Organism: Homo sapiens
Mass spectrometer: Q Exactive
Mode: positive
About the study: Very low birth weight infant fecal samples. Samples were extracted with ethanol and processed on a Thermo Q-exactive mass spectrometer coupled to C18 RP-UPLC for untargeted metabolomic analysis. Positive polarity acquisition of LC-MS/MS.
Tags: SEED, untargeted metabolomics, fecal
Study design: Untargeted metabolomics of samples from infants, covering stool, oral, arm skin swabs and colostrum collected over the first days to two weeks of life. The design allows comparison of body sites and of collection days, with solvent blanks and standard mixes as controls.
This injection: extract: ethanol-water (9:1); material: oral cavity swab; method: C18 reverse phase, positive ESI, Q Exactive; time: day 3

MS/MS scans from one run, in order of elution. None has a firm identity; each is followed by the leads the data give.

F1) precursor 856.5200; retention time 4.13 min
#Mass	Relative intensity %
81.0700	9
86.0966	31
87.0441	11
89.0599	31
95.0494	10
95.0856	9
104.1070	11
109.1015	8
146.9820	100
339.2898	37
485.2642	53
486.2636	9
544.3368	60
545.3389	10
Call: Fragments with one fitting formula: 104.1070 C5H14NO+, 89.0599 C4H9O2+, 86.0966 C5H12N+.

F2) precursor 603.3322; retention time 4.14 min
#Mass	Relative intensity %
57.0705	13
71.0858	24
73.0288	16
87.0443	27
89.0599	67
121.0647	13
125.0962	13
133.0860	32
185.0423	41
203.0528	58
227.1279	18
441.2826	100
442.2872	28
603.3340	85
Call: C28H52NaO12+; most likely C28H52O12 as [M+Na]+. No structure assigned. This ion alone may not settle the call. Confidence 0.89.

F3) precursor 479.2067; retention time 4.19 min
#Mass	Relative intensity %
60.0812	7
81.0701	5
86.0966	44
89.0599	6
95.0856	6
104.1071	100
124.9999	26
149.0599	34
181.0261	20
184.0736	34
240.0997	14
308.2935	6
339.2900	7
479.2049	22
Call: Fragments with one fitting formula: 104.1071 C5H14NO+, 86.0966 C5H12N+, 60.0812 C3H10N+.

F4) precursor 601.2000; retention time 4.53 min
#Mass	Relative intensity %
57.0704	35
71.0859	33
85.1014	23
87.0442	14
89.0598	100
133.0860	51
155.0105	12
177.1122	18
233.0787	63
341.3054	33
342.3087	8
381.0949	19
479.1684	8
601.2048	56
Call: Fragments with one fitting formula: 133.0860 C6H13O3+, 89.0598 C4H9O2+, 57.0704 C4H9+. Candidate ion formulas, none certain: C27H34N2NaO12+ 0.17.

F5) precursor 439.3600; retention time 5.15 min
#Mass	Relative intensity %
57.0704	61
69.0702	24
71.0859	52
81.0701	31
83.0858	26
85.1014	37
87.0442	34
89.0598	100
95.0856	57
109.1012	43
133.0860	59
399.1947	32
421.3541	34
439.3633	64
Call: Fragments with one fitting formula: 133.0860 C6H13O3+, 89.0598 C4H9O2+, 57.0704 C4H9+.

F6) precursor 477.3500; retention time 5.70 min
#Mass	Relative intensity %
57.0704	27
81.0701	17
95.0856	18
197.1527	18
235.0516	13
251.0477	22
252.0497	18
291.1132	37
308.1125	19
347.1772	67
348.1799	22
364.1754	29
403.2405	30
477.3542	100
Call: Fragments with one fitting formula: 95.0856 C7H11+, 81.0701 C6H9+, 57.0704 C4H9+.

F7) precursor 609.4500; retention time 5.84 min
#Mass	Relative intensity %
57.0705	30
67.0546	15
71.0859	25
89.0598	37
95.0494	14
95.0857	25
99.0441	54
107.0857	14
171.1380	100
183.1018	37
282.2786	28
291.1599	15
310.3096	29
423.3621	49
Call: Fragments with one fitting formula: 99.0441 C5H7O2+, 89.0598 C4H9O2+, 57.0705 C4H9+.

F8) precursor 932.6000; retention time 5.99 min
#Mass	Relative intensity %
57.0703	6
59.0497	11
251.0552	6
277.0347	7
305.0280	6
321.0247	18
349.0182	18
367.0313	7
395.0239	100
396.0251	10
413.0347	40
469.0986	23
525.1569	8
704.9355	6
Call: Fragments with one fitting formula: 59.0497 C3H7O+, 57.0703 C4H9+.

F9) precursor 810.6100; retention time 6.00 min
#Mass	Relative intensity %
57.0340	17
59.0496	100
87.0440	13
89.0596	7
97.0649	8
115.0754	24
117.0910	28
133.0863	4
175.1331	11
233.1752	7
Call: Fragments with one fitting formula: 117.0910 C6H13O2+, 115.0754 C6H11O2+, 59.0496 C3H7O+.

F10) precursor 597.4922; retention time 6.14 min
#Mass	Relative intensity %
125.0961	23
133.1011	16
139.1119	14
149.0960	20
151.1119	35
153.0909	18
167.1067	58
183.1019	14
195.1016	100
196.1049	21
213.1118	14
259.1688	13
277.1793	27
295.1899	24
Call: Best ion formula, uncertain: C35H66NO6+. The selected precursor is its M+1 isotope peak. Confidence 0.75.

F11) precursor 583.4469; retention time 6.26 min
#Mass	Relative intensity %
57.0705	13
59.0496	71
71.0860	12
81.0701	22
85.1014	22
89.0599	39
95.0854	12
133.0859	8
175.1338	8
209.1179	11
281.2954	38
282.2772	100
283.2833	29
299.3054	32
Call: Fragments with one fitting formula: 89.0599 C4H9O2+, 81.0701 C6H9+, 59.0496 C3H7O+.
